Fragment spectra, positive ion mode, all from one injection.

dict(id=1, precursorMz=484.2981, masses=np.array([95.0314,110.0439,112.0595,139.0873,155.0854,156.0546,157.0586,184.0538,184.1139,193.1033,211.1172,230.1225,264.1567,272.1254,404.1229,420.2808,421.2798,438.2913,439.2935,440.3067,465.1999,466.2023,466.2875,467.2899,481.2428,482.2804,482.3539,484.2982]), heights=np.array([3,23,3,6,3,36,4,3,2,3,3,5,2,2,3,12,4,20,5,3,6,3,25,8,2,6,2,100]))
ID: Precursor loses H2O to 466.2875, CH2O2 to 438.2913, CH2O2 + H2O to 420.2808. Fragments with one fitting formula: 155.0854 C12H11+, 139.0873 C7H11N2O+. Formula: undetermined. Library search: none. Observed at 3.3 min.

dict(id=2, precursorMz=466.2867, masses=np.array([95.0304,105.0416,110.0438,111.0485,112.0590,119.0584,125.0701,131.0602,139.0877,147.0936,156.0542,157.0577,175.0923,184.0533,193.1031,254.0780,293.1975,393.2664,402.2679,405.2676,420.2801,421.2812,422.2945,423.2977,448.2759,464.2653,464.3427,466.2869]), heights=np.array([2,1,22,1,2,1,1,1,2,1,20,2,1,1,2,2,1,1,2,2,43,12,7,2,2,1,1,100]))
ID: Precursor loses CO2 to 422.2945, CH2O2 to 420.2801. Formula: undetermined. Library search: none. Observed at 3.5 min.

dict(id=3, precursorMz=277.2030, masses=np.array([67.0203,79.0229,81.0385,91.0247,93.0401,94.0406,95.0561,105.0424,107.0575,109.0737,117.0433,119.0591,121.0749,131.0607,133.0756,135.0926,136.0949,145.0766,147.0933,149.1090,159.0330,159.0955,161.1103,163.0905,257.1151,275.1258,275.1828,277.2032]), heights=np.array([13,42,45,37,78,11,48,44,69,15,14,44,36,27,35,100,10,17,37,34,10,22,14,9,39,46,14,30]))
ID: Fragments with one fitting formula: 133.0756 C8H9N2+, 131.0607 C8H7N2+. Formula: undetermined. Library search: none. Observed at 4.0 min.

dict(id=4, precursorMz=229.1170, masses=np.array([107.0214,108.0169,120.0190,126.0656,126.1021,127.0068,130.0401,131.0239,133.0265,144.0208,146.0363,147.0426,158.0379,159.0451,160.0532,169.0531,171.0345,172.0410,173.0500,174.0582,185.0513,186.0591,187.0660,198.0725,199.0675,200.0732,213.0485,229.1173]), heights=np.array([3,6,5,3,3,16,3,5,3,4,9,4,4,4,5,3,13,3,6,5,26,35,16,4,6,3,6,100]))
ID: Fragments with one fitting formula: 126.1021 C6H12N3+. Formula: undetermined. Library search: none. Observed at 3.0 min.

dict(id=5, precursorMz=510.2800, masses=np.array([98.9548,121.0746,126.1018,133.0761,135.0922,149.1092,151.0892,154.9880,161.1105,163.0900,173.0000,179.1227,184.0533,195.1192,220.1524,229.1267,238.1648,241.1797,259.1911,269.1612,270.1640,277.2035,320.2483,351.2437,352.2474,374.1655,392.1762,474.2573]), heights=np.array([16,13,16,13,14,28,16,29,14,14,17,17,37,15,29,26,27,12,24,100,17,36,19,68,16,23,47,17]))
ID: Precursor loses 2 H2O to 474.2573. Fragments with one fitting formula: 133.0761 C8H9N2+, 126.1018 C6H12N3+. Formula: undetermined. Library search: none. Observed at 3.9 min.

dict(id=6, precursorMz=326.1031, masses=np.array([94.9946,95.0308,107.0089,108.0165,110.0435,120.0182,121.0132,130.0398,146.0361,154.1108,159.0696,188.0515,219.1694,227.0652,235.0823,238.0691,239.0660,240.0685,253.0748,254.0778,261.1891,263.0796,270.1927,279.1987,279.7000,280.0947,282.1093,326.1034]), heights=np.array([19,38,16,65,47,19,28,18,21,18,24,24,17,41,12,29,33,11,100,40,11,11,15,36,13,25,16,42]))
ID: Tentative composition C18H16NO5+. A better scan would help confirm this. Some main peaks are unassigned, so the spectrum may be mixed. Observed at 2.8 min.

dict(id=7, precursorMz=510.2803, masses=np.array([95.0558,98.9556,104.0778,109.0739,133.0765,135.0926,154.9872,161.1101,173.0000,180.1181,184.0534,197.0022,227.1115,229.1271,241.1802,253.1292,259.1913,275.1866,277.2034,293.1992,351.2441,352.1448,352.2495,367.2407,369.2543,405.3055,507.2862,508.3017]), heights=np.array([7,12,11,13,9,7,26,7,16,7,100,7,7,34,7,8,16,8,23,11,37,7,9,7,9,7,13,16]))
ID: Fragments with one fitting formula: 133.0765 C8H9N2+. Formula: undetermined. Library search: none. Observed at 3.9 min.

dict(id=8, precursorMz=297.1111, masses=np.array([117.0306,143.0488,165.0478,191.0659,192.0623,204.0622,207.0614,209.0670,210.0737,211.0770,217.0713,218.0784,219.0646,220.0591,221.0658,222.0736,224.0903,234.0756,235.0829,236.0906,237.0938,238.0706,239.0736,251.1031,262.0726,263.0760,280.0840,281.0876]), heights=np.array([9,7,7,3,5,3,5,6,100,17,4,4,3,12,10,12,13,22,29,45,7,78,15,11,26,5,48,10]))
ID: Precursor loses NH3 to 280.0840, H2O + NH3 to 262.0726. Formula: undetermined. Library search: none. Observed at 2.8 min.

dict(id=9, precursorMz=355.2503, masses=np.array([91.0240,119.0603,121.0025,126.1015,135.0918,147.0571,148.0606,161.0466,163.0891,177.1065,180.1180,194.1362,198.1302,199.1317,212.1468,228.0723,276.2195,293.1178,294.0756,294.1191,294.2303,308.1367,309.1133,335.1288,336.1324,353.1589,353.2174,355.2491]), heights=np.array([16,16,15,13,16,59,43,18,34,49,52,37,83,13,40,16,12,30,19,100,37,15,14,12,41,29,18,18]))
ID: Fragments with one fitting formula: 135.0918 C8H11N2+, 119.0603 C7H7N2+. Formula: undetermined. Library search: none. Observed at 3.8 min.

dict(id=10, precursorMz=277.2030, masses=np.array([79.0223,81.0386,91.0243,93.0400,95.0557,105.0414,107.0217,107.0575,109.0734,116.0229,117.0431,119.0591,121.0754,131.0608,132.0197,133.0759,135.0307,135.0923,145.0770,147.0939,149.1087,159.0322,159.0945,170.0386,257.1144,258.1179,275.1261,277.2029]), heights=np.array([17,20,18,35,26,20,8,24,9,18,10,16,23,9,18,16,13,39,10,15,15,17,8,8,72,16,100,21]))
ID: Fragments with one fitting formula: 133.0759 C8H9N2+, 131.0608 C8H7N2+, 121.0754 C7H9N2+. Formula: undetermined. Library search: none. Observed at 4.0 min.

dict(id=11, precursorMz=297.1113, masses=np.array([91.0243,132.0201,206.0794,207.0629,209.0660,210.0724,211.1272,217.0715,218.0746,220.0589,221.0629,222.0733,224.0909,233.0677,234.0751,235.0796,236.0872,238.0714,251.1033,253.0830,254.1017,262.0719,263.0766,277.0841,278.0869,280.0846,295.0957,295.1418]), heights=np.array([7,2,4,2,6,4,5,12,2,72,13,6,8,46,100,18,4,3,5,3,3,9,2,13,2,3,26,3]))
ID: Formula candidates: C12H18N4O3P+, score 0.14. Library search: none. Observed at 2.9 min.

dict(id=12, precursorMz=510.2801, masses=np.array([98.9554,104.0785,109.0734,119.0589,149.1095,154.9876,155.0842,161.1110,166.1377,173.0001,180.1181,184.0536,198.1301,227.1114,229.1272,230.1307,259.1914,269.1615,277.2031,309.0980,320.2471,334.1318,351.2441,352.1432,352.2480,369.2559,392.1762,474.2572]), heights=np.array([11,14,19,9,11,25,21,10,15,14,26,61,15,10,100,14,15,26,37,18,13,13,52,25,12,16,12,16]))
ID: Precursor loses 2 H2O to 474.2572. Formula: undetermined. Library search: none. Observed at 3.9 min.

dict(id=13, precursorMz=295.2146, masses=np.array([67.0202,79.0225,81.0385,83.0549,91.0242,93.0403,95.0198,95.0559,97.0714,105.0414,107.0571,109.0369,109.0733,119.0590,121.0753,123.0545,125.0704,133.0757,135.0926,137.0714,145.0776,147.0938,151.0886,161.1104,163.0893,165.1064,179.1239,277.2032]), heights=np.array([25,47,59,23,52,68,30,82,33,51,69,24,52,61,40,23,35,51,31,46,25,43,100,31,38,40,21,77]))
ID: Precursor loses H2O to 277.2032. Fragments with one fitting formula: 137.0714 C7H9N2O+, 133.0757 C8H9N2+, 121.0753 C7H9N2+. Formula: undetermined. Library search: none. Observed at 3.8 min.

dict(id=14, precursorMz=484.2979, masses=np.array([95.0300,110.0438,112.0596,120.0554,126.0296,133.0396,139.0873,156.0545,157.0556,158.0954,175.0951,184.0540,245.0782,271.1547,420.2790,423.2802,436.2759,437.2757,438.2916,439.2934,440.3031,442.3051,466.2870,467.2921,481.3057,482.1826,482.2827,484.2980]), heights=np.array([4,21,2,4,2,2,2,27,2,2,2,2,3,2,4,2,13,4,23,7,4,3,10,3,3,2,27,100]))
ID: Precursor loses H2O to 466.2870, CH2O2 to 438.2916, CH2O2 + H2O to 420.2790. Fragments with one fitting formula: 139.0873 C7H11N2O+, 120.0554 C6H6N3+. Formula: undetermined. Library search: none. Observed at 3.3 min.

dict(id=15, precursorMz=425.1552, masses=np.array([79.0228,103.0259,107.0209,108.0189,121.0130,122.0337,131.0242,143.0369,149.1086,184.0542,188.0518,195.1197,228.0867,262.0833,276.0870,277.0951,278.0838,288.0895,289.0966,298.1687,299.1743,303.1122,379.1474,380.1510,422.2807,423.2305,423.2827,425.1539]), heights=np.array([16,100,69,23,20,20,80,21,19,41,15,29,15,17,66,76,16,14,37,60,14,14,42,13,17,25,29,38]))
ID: Precursor loses CH2O2 to 379.1474. Fragments with one fitting formula: 108.0189 C4H2N3O+. Formula: undetermined. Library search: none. Observed at 3.8 min.

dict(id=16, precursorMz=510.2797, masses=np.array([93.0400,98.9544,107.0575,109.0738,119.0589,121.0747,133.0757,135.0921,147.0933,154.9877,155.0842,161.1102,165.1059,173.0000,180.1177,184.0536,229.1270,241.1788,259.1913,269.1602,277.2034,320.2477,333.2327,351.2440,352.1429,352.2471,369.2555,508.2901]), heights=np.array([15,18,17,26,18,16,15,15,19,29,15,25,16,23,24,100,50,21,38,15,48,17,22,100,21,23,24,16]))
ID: Fragments with one fitting formula: 135.0921 C8H11N2+, 133.0757 C8H9N2+. Formula: undetermined. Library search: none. Observed at 3.8 min.

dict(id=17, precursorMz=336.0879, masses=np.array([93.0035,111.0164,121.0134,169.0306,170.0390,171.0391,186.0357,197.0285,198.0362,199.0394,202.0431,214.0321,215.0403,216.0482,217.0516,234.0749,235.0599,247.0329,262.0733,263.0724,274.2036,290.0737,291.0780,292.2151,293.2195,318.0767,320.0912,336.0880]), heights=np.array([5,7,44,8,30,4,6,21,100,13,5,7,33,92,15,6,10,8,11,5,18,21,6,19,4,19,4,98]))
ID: Precursor loses H2O to 318.0767. Formula candidates: C14H19NNaO5S+, score 0.13. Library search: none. Observed at 3.5 min.

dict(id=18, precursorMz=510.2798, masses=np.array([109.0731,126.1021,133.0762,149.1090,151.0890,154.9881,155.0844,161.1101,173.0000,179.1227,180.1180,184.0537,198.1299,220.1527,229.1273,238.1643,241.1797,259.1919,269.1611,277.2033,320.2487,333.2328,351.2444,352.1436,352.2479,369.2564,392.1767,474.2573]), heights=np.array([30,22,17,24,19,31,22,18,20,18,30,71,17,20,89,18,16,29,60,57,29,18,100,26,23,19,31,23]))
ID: Precursor loses 2 H2O to 474.2573. Fragments with one fitting formula: 133.0762 C8H9N2+, 126.1021 C6H12N3+. Formula: undetermined. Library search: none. Observed at 3.9 min.

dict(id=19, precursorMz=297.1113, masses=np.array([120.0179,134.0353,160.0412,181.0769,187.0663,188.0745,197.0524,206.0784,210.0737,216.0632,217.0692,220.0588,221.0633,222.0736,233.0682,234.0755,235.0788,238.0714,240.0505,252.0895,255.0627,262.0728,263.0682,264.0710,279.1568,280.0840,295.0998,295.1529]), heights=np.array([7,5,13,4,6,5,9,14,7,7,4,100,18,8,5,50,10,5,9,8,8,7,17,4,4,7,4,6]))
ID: Formula candidates: C12H18N4O3P+, score 0.09. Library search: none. Observed at 2.8 min.

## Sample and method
Species: Agaricus buckmacadooi
Acquired on: impact HD
Sample metadata: setting: wild collected, mushroom festival, rural; extract: methanol; material: mushroom fruiting body tissue
Title: Mount Pisgah Mushrooms 2019 Samples
